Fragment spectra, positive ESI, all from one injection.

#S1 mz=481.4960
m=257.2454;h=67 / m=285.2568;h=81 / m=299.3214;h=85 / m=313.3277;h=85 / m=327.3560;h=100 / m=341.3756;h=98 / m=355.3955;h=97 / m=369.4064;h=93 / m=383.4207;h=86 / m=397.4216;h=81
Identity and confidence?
Ion formula probably C32H65O2+. This scan alone may not settle the call. Some main peaks are unassigned, so the spectrum may be mixed. RT 4047 s.

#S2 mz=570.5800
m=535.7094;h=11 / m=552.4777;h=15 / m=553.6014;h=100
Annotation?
Ion formula probably C36H76NO3+. Some main peaks are unassigned, so the spectrum may be mixed. RT 4047 s.

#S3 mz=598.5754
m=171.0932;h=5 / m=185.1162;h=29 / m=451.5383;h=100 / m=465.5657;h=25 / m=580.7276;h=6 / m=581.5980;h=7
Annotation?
Ion formula probably C37H76NO4+. This scan alone may not settle the call. Some main peaks are unassigned, so the spectrum may be mixed. RT 4056 s.

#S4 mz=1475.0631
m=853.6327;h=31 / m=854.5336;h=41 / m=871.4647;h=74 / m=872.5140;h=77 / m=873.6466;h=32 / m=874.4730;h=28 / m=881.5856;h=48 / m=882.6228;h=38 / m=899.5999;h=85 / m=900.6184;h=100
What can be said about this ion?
Ion formula probably C81H154NO17P2+. This scan alone may not settle the call. Some main peaks are unassigned, so the spectrum may be mixed. RT 4063 s.

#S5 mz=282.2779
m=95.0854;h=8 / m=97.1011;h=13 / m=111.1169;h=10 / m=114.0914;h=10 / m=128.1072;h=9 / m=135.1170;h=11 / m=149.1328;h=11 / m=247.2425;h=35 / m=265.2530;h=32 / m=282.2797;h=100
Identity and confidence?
Tentatively the lipid FA 18:1 amide (C18H35NO, [M+H]+). Estimated probability 0.61. RT 4049 s.
Peaks:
- 282.2797 = precursor
- 265.2530 = C18H33O+ (NH3 lost)
- 247.2425 = C18H31+ (H2O + NH3 lost)
- 149.1328 = C11H17+
- 135.1170 = C10H15+
- 128.1072 = C7H14NO+
- 114.0914 = C6H12NO+
- 111.1169 = C8H15+
- 97.1011 = C7H13+
- 95.0854 = C7H11+

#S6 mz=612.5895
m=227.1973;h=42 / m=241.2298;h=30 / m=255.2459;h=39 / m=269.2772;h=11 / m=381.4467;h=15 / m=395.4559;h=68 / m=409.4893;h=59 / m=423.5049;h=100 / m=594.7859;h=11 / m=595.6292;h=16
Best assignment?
Ion formula probably C38H78NO4+. This scan alone may not settle the call. Some main peaks are unassigned, so the spectrum may be mixed. RT 4073 s.

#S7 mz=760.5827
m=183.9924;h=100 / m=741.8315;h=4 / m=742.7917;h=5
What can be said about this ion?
Ion formula probably C42H83NO8P+. This scan alone may not settle the call. Estimated probability 0.73. RT 4051 s.
Peaks:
- 183.9924 = C7H5O4P+•

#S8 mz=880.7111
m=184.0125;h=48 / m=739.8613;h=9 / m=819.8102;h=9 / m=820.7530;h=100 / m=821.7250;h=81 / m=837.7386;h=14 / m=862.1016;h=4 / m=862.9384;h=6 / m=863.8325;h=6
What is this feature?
Ion formula C50H100NNaO7P+; adduct and structure open. Another ion of the same compound would help confirm this. RT 4067 s.

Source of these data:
Species: Homo sapiens
MS platform: LTQ Orbitrap Velos
Study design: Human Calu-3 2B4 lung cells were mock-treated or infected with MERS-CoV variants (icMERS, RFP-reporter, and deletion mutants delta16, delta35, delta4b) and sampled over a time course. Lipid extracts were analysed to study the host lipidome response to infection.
Method: lipidomics, positive mode
Treatment: MERS-CoV delta4b mutant infection
Material: Calu-3 2B4 cells
Time: 12 hours
Data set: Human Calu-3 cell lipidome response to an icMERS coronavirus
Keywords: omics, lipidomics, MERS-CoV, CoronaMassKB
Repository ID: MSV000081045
